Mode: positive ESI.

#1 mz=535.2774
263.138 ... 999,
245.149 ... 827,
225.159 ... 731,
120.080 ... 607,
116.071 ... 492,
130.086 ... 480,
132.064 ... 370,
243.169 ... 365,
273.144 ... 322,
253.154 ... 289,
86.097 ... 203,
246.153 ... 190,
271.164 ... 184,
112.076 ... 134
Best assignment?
Likely formula C26H38N4O8 ([M+H]+, ion C26H39N4O8+). This scan alone may not settle the call. RT 3.7 min.
Assigned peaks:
273.144 C12H21N2O5+
271.164 C13H23N2O4+
263.138 C14H19N2O3+
253.154 C13H21N2O3+
245.149 C11H21N2O4+
243.169 C12H23N2O3+
225.159 C12H21N2O2+
132.064 C5H10NO3+
130.086 C6H12NO2+
120.080 C8H10N+
116.071 C5H10NO2+
112.076 C6H10NO+
86.097 C5H12N+

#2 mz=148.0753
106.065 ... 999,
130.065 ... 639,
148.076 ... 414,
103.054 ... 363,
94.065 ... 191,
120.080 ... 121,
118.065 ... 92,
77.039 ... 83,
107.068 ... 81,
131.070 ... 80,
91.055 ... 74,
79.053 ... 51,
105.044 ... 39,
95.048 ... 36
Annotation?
[M+H]+ of C9H9NO, probably O=C1CCc2ccccc2N1. Likely class: Quinolines and derivatives. RT 3.4 min.
Candidates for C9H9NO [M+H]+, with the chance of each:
O=C1CCc2ccccc2N1: 82%
something else: 18%
Assigned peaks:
148.076 C9H10NO+ (precursor)
130.065 C9H8N+ (H2O lost)
120.080 C8H10N+ (CO lost)
118.065 C8H8N+ (CH2O lost)
106.065 C7H8N+ (C2H2O lost)
103.054 C8H7+ (CH3NO lost)
94.065 C6H8N+ (C3H2O lost)
91.055 C7H7+ benzyl/tropylium
79.053 C6H7+ (C3H3NO lost)
77.039 C6H5+ phenyl

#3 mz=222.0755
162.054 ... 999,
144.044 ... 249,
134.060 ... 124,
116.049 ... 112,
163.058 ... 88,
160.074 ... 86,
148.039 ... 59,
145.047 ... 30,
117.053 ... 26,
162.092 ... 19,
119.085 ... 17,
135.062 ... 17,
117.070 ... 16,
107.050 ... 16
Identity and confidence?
Likely formula C11H11NO4 ([M+H]+, ion C11H12NO4+). Likely class: Indoles and derivatives. This scan alone may not settle the call. RT 3.3 min.
Candidates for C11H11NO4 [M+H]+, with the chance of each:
3,5-dihydroxy-3-(2-oxopropyl)-1H-indol-2-one, CC(=O)CC1(O)C(=O)Nc2ccc(O)cc21: 19%
Methyl 5-hydroxyoxindole-3-acetate, COC(=O)CC1C(=O)Nc2ccc(O)cc21: 14%
(7-hydroxy-2-oxo-3,4-dihydro-1H-quinolin-3-yl) acetate, CC(=O)OC1Cc2ccc(O)cc2NC1=O: 3%
something else: 64%
Assigned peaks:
162.054 C9H8NO2+ (C2H4O2 lost)
160.074 C10H10NO+ (CH2O3 lost)
148.039 C8H6NO2+ (C3H6O2 lost)
144.044 C9H6NO+ (C2H6O3 lost)
134.060 C8H8NO+ (C3H4O3 lost)
116.049 C8H6N+

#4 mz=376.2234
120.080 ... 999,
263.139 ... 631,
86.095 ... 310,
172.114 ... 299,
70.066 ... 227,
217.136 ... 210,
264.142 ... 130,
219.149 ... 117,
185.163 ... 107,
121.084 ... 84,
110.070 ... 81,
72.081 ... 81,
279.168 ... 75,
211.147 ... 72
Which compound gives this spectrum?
Tentative composition C17H34N3O4S+. This scan alone may not settle the call. RT 3.6 min.
Assigned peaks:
279.168 C15H23N2O3+ (C2H11NOS lost)
263.139 C11H23N2O3S+
217.136 C10H21N2OS+
211.147 C16H19+
185.163 C10H21N2O+
172.114 C9H18NS+
120.080 C8H10N+
110.070 C5H8N3+
86.095 C5H12N+
72.081 C4H10N+
70.066 C4H8N+

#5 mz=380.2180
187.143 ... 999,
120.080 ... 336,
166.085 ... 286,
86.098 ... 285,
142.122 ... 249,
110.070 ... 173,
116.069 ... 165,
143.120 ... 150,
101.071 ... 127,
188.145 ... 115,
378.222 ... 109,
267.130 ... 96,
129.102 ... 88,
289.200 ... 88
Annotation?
Likely formula C19H29N3O5 ([M+H]+, ion C19H30N3O5+). This scan alone may not settle the call. RT 3.4 min.
Candidates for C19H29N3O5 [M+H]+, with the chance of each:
Thr-Leu-Phe, CC(C)CC(NC(=O)C(N)C(C)O)C(=O)NC(Cc1ccccc1)C(=O)O: 19%
Thr-Ile-Phe, CCC(C)C(NC(=O)C(N)C(C)O)C(=O)NC(Cc1ccccc1)C(=O)O: 15%
Ile-Thr-Phe, CCC(C)C(N)C(=O)NC(C(=O)NC(Cc1ccccc1)C(=O)O)C(C)O: 4%
something else: 62%
Assigned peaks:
187.143 C9H19N2O2+
166.085 C9H12NO2+
142.122 C8H16NO+
129.102 C6H13N2O+
120.080 C8H10N+
116.069 C5H10NO2+
110.070 C5H8N3+
101.071 C4H9N2O+

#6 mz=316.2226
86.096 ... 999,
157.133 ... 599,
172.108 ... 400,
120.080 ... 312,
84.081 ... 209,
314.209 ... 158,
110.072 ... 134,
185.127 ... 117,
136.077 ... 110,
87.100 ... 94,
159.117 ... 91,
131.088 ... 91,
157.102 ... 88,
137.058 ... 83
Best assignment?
Tentative composition C15H30N3O4+. This scan alone may not settle the call. RT 3.3 min.
Assigned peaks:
185.127 C9H17N2O2+
172.108 C7H14N3O2+
159.117 C12H15+
157.133 C8H17N2O+
157.102 C12H13+
120.080 C8H10N+
110.072 C5H8N3+
86.096 C5H12N+
84.081 C5H10N+

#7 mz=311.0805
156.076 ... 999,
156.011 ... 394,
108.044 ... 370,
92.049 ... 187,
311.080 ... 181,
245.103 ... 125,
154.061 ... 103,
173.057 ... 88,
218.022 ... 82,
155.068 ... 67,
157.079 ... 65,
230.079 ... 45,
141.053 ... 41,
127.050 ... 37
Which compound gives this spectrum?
[M+H]+ of C12H14N4O4S, probably Sulfadimethoxine, COc1cc(NS(=O)(=O)c2ccc(N)cc2)nc(OC)n1. Likely class: Benzene and substituted derivatives. RT 4.0 min.
Candidates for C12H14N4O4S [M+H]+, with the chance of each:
Sulfadimethoxine, COc1cc(NS(=O)(=O)c2ccc(N)cc2)nc(OC)n1: 79%
sulphamoprine, COc1cc(OC)nc(NS(=O)(=O)c2ccc(N)cc2)n1: 9%
Sulfadoxine, COc1ncnc(NS(=O)(=O)c2ccc(N)cc2)c1OC: 5%
something else: 7%
Assigned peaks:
311.080 C12H15N4O4S+ (precursor)
245.103 C12H13N4O2+ (H2O2S lost)
218.022 C6H8N3O4S+ (piece *S(=O)(=O)Nc1cc(OC)nc(OC)n1)
156.076 C6H10N3O2+ (piece *Nc1cc(OC)nc(OC)n1)
156.011 C6H6NO2S+ (piece *S(=O)(=O)c1ccc(N)cc1)
154.061 C6H8N3O2+ (piece *Nc1cc(OC)nc(OC)n1)
141.053 C7H9O3+
108.044 C6H6NO+
92.049 C6H6N+ (piece *c1ccc(N)cc1)

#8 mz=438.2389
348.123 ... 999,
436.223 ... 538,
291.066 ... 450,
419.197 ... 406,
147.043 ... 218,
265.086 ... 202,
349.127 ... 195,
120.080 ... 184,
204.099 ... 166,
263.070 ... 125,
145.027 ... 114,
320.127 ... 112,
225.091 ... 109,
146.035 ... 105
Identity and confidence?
Composition C25H32N3O4+; not identified further. This scan alone may not settle the call. Much of the strong signal is not assigned to this ion. RT 3.5 min.

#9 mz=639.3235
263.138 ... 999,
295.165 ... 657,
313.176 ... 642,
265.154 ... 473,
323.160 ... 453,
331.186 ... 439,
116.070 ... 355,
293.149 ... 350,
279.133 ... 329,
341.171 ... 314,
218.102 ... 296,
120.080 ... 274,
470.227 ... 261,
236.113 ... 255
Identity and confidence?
Tentative composition C30H47N4O11+. RT 3.5 min.
Candidates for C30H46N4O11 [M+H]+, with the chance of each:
CC(C)CC(NC(=O)C(NCC(=O)C(O)C(O)C(O)CO)C(C)O)C(=O)NC(Cc1ccccc1)C(=O)N1CCCC1C(=O)O (in silico): 14%
something else: 86%
Assigned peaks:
295.165 C15H23N2O4+
293.149 C15H21N2O4+
279.133 C14H19N2O4+
265.154 C14H21N2O3+
263.138 C14H19N2O3+
236.113 C9H18NO6+
218.102 C9H16NO5+
120.080 C8H10N+
116.070 C5H10NO2+

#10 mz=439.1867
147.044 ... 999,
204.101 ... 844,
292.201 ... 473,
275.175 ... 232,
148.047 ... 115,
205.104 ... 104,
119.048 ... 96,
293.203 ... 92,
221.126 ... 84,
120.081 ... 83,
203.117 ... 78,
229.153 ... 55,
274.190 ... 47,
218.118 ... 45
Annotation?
Tentative composition C24H27N2O6+. This scan alone may not settle the call. RT 3.5 min.
Assigned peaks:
275.175 C16H23N2O2+
221.126 C12H17N2O2+
218.118 C13H16NO2+
204.101 C12H14NO2+
203.117 C12H15N2O+
147.044 C9H7O2+
120.081 C8H10N+
119.048 C8H7O+

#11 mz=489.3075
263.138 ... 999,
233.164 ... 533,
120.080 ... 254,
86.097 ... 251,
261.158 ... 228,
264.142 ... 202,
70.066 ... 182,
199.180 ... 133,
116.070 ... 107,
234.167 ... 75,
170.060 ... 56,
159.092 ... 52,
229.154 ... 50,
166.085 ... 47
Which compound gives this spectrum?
Likely formula C26H40N4O5 ([M+H]+, ion C26H41N4O5+). Likely class: Polypeptides. This scan alone may not settle the call. RT 4.0 min.
Candidates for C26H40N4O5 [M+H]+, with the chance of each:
CCC(C)C(NC(=O)C(N)CC(C)C)C(=O)N1CCCC1C(=O)NC(Cc1ccccc1)C(=O)O (in silico): 5%
CCC(C)C(N)C(=O)NC(C(=O)N1CCCC1C(=O)NC(Cc1ccccc1)C(=O)O)C(C)CC (in silico): 4%
CC(C)CC(N)C(=O)NC(CC(C)C)C(=O)N1CCCC1C(=O)NC(Cc1ccccc1)C(=O)O (in silico): 3%
CCC(C)C(N)C(=O)NC(CC(C)C)C(=O)N1CCCC1C(=O)NC(Cc1ccccc1)C(=O)O (in silico): 3%
something else: 85%
Assigned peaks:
263.138 C14H19N2O3+
261.158 C15H21N2O2+
233.164 C14H21N2O+
229.154 C11H21N2O3+
199.180 C11H23N2O+
170.060 C11H8NO+
166.085 C9H12NO2+
159.092 C10H11N2+
120.080 C8H10N+
116.070 C5H10NO2+
86.097 C5H12N+
70.066 C4H8N+

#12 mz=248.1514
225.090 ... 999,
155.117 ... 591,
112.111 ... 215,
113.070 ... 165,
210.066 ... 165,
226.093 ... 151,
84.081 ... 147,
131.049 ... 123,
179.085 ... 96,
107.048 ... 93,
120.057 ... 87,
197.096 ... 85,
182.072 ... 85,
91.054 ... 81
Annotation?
Low-mass fragments fit 112.111 C7H14N+, 84.081 C5H10N+. RT 3.1 min.

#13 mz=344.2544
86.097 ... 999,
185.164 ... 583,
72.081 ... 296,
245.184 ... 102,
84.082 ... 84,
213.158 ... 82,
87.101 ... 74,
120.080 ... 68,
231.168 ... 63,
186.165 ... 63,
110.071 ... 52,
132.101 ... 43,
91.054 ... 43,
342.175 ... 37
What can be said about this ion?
Tentatively Val-Leu-Ile, CCC(C)C(NC(=O)C(CC(C)C)NC(=O)C(N)C(C)C)C(=O)O or a related isomer (C17H33N3O4, [M+H]+). Likely class: Polypeptides. RT 3.4 min.
Candidates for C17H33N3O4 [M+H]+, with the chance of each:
Val-Ile-Ile, CCC(C)C(NC(=O)C(NC(=O)C(N)C(C)C)C(C)CC)C(=O)O: 6%
Val-Ile-Leu, CCC(C)C(NC(=O)C(N)C(C)C)C(=O)NC(CC(C)C)C(=O)O: 4%
Val-Leu-Ile, CCC(C)C(NC(=O)C(CC(C)C)NC(=O)C(N)C(C)C)C(=O)O: 3%
something else: 87%
Assigned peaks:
245.184 C12H25N2O3+ (C5H9NO lost)
231.168 C11H23N2O3+
213.158 C11H21N2O2+
185.164 C10H21N2O+
132.101 C6H14NO2+
120.080 C8H10N+
110.071 C5H8N3+
91.054 C7H7+
86.097 C5H12N+
84.082 C5H10N+
72.081 C4H10N+

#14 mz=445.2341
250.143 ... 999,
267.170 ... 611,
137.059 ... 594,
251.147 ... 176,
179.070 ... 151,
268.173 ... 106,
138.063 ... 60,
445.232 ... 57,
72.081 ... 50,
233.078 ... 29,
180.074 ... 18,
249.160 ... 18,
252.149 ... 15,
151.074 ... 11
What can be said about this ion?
[M+H]+ of C24H32N2O6; best candidate, uncertain: JBIR-94, COc1cc(CCC(=O)NCCCCNC(=O)CCc2ccc(O)c(OC)c2)ccc1O. Likely class: Phenols. RT 3.9 min.
Candidates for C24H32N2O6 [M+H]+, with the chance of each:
JBIR-94, COc1cc(CCC(=O)NCCCCNC(=O)CCc2ccc(O)c(OC)c2)ccc1O: 67%
something else: 33%
Assigned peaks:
445.232 C24H33N2O6+ (precursor)
267.170 C14H23N2O3+
250.143 C14H20NO3+
179.070 C10H11O3+
137.059 C8H9O2+
72.081 C4H10N+

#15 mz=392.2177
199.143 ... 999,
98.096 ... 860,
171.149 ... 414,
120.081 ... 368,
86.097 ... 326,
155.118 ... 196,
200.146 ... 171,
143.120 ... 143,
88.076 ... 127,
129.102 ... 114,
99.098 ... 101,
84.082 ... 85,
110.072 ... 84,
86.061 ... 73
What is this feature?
Low-mass fragments fit 120.081 C8H10N+, 98.096 C6H12N+, 88.076 C4H10NO+, 86.097 C5H12N+, 84.082 C5H10N+. Commonly read as 120.081 (phenylalanine immonium), 86.097 (leucine or isoleucine immonium), though other structures fit. RT 3.3 min.

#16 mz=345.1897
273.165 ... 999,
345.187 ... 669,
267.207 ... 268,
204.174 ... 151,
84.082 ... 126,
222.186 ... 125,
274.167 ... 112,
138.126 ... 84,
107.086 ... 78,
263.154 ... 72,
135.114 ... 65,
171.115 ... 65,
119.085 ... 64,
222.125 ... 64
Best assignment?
Low-mass fragments fit 107.086 C8H11+, 84.082 C5H10N+. RT 3.9 min.

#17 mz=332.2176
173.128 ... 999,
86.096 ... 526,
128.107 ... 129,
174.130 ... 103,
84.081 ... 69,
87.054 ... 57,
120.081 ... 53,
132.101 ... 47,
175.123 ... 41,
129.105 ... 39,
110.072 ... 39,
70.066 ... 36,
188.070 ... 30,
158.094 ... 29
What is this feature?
Tentatively Ser-Ile-Leu, CCC(C)C(NC(=O)C(N)CO)C(=O)NC(CC(C)C)C(=O)O or a related isomer (C15H29N3O5, [M+H]+). Likely class: Carboxylic acids and derivatives. RT 3.2 min.
Candidates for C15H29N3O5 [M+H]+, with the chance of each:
Ser-Ile-Ile, CCC(C)C(NC(=O)C(NC(=O)C(N)CO)C(C)CC)C(=O)O: 16%
Ser-Ile-Leu, CCC(C)C(NC(=O)C(N)CO)C(=O)NC(CC(C)C)C(=O)O: 10%
Ser-Leu-Leu, CC(C)CC(NC(=O)C(CC(C)C)NC(=O)C(N)CO)C(=O)O: 4%
Ser-Leu-Ile, CCC(C)C(NC(=O)C(CC(C)C)NC(=O)C(N)CO)C(=O)O: 4%
something else: 66%
Assigned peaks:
175.123 C11H15N2+
173.128 C8H17N2O2+
132.101 C6H14NO2+
128.107 C7H14NO+
120.081 C8H10N+
87.054 C3H7N2O+
86.096 C5H12N+
84.081 C5H10N+

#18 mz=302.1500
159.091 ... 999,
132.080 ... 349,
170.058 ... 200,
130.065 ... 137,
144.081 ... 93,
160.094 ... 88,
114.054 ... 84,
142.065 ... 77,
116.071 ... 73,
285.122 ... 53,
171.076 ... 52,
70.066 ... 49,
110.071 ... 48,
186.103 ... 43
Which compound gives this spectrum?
Likely trp-pro, NC(Cc1c[nH]c2ccccc12)C(=O)N1CCCC1C(=O)O or a close isomer (C16H19N3O3, [M+H]+). Likely class: Carboxylic acids and derivatives. RT 3.0 min.
Candidates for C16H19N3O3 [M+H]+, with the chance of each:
trp-pro, NC(Cc1c[nH]c2ccccc12)C(=O)N1CCCC1C(=O)O: 82%
something else: 18%
Assigned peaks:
285.122 C16H17N2O3+ (NH3 lost)
171.076 C7H11N2O3+
170.058 C11H8NO+
159.091 C10H11N2+
144.081 C10H10N+
142.065 C10H8N+
132.080 C9H10N+
130.065 C9H8N+
116.071 C5H10NO2+
114.054 C5H8NO2+
110.071 C5H8N3+
70.066 C4H8N+

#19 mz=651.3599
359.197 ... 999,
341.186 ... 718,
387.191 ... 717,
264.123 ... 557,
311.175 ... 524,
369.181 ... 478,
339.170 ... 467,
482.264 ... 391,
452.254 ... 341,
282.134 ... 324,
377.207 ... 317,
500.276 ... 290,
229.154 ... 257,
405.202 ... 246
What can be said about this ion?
Likely formula C32H50N4O10 ([M+H]+, ion C32H51N4O10+). Likely class: Carboxylic acids and derivatives. This scan alone may not settle the call. RT 3.9 min.
Candidates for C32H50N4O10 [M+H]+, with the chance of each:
CC(C)CC(NC(=O)C(Cc1ccccc1)NCC(=O)C(O)C(O)C(O)CO)C(=O)NC(CC(C)C)C(=O)N1CCCC1C(=O)O (in silico): 14%
something else: 86%
Assigned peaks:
500.276 C27H38N3O6+
405.202 C21H29N2O6+
387.191 C21H27N2O5+
377.207 C20H29N2O5+
369.181 C21H25N2O4+
359.197 C20H27N2O4+
282.134 C14H20NO5+
264.123 C14H18NO4+
229.154 C11H21N2O3+

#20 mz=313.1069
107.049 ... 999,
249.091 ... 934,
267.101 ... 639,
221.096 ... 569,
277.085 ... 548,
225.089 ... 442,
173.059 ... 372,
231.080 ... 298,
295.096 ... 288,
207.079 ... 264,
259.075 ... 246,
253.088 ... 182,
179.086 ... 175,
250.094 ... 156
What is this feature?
Neutral losses: H2O to 295.096, 2 H2O to 277.085, CH2O2 to 267.101, CH2O2 + H2O to 249.091. RT 3.9 min.

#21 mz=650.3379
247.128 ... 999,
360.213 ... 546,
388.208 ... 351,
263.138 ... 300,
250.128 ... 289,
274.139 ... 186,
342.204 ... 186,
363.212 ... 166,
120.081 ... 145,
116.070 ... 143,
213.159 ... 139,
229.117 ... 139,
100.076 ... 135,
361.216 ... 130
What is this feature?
Likely formula C31H47N5O10 ([M+H]+, ion C31H48N5O10+). Likely class: Carboxylic acids and derivatives. RT 3.7 min.
Assigned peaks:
274.139 C11H20N3O5+
263.138 C14H19N2O3+
247.128 C10H19N2O5+
229.117 C10H17N2O4+
213.159 C11H21N2O2+
120.081 C8H10N+
116.070 C5H10NO2+
100.076 C5H10NO+

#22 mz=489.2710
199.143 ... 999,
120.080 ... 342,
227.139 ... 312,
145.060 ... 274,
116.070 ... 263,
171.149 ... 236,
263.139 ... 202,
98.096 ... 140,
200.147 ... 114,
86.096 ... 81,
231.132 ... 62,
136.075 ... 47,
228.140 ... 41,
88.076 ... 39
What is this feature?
Tentative composition C25H37N4O6+. RT 3.5 min.
Assigned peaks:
263.139 C14H19N2O3+
231.132 C10H19N2O4+
227.139 C11H19N2O3+
199.143 C10H19N2O2+
171.149 C9H19N2O+
145.060 C5H9N2O3+
136.075 C8H10NO+
120.080 C8H10N+
116.070 C5H10NO2+
98.096 C6H12N+
86.096 C5H12N+

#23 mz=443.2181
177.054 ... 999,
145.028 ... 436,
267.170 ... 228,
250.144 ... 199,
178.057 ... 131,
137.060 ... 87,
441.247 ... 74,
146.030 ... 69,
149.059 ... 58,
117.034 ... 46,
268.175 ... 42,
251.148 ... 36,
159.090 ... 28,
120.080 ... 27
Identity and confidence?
Tentative composition C24H31N2O6+. This scan alone may not settle the call. RT 4.1 min.
Assigned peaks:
267.170 C14H23N2O3+
250.144 C14H20NO3+
177.054 C10H9O3+
149.059 C9H9O2+
145.028 C9H5O2+
137.060 C8H9O2+
117.034 C8H5O+

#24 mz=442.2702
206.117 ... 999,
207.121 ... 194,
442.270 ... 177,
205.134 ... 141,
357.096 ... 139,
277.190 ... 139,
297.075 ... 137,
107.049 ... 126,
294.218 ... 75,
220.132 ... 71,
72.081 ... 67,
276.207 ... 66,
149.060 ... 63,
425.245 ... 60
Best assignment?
Likely formula C25H35N3O4 ([M+H]+, ion C25H36N3O4+). Likely class: Phenols. RT 3.3 min.
Candidates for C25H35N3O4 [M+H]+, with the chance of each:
NCCCCN(CCCNC(=O)CCc1ccc(O)cc1)C(=O)CCc1ccc(O)cc1 (in silico): 13%
O=C(CCc1ccc(O)cc1)NCCCCNCCCNC(=O)CCc1ccc(O)cc1 (in silico): 5%
something else: 82%
Assigned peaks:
442.270 C25H36N3O4+ (precursor)
425.245 C25H33N2O4+ (NH3 lost)
277.190 C16H25N2O2+
276.207 C16H26N3O+
220.132 C13H18NO2+
206.117 C12H16NO2+
205.134 C12H17N2O+
149.060 C9H9O2+
107.049 C7H7O+
72.081 C4H10N+

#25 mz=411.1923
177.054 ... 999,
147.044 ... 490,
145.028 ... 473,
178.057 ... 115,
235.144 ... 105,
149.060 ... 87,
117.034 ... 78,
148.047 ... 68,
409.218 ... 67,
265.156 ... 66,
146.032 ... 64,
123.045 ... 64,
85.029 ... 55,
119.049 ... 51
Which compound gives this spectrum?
[M+H]+ of C23H26N2O5; best candidate, uncertain: COc1cc(C=CC(=O)NCCCCNC(=O)C=Cc2ccc(O)cc2)ccc1O. RT 4.2 min.
Candidates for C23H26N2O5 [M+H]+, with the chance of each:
COc1cc(C=CC(=O)NCCCCNC(=O)C=Cc2ccc(O)cc2)ccc1O: 65%
Coumaroyl feruloylputrescine, COc1cc(C=CC(=O)N(CCCCN)C(=O)C=Cc2ccc(O)cc2)ccc1O: 7%
something else: 28%
Assigned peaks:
235.144 C13H19N2O2+
177.054 C10H9O3+
149.060 C9H9O2+
147.044 C9H7O2+
145.028 C9H5O2+
123.045 C7H7O2+
119.049 C8H7O+
117.034 C8H5O+
85.029 C4H5O2+

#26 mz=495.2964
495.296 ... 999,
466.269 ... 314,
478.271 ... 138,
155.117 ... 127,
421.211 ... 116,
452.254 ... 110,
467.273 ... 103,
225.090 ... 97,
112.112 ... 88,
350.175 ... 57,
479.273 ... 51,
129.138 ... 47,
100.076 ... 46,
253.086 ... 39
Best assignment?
Likely formula C28H38N4O4 ([M+H]+, ion C28H39N4O4+). Likely class: Macrolactams. RT 3.1 min.
Candidates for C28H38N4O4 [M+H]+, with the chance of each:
O=C1CC2NCCCNCCCCN(CCCN1)C(=O)CCc1ccc(O)c(c1)Oc1ccc2cc1 (in silico): 17%
something else: 83%
Assigned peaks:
495.296 C28H39N4O4+ (precursor)
478.271 C28H36N3O4+ (NH3 lost)
466.269 C27H36N3O4+ (CH3N lost)
452.254 C26H34N3O4+ (C2H5N lost)
421.211 C25H29N2O4+ (C3H10N2 lost)
350.175 C22H24NO3+
253.086 C16H13O3+
225.090 C15H13O2+
155.117 C8H15N2O+
129.138 C7H17N2+
112.112 C7H14N+
100.076 C5H10NO+

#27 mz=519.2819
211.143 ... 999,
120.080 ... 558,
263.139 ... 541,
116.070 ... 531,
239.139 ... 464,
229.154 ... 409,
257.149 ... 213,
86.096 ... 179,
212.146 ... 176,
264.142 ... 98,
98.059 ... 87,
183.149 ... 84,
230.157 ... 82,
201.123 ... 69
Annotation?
Likely formula C26H38N4O7 ([M+H]+, ion C26H39N4O7+). Likely class: Carboxylic acids and derivatives. RT 3.5 min.
Assigned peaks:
263.139 C14H19N2O3+
257.149 C12H21N2O4+
239.139 C12H19N2O3+
229.154 C11H21N2O3+
211.143 C11H19N2O2+
201.123 C9H17N2O3+
183.149 C10H19N2O+
120.080 C8H10N+
116.070 C5H10NO2+
98.059 C5H8NO+
86.096 C5H12N+

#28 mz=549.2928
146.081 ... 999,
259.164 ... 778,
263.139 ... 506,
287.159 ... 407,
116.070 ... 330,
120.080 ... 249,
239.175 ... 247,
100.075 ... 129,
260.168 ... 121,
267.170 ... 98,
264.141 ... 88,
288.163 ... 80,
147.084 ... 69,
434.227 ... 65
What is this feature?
Low-mass fragments fit 146.081 C6H12NO3+, 116.070 C5H10NO2+. RT 3.6 min.

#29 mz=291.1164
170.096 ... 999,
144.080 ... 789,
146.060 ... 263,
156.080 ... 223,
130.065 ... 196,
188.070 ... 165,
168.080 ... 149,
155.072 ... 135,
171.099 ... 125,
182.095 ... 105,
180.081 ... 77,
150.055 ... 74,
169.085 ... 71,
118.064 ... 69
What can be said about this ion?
Likely formula C15H18N2O2S ([M+H]+, ion C15H19N2O2S+). RT 3.4 min.
Candidates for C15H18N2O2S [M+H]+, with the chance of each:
CSCCC1NC(C(=O)O)Cc2c1[nH]c1ccccc21 (in silico): 18%
something else: 82%
Assigned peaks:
188.070 C11H10NO2+
182.095 C13H12N+
180.081 C13H10N+
170.096 C12H12N+
168.080 C12H10N+
156.080 C11H10N+
150.055 C8H8NO2+
146.060 C9H8NO+
144.080 C10H10N+
130.065 C9H8N+
118.064 C8H8N+

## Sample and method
Organism: Mus musculus
Acquired on: maXis
Preparation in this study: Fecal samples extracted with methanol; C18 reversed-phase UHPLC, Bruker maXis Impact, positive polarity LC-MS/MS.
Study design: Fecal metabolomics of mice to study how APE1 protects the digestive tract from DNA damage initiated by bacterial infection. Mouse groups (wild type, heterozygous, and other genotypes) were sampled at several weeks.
Extract: methanol
Material: feces
Method: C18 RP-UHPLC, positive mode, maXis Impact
Data set: SEED Mouse Fecal
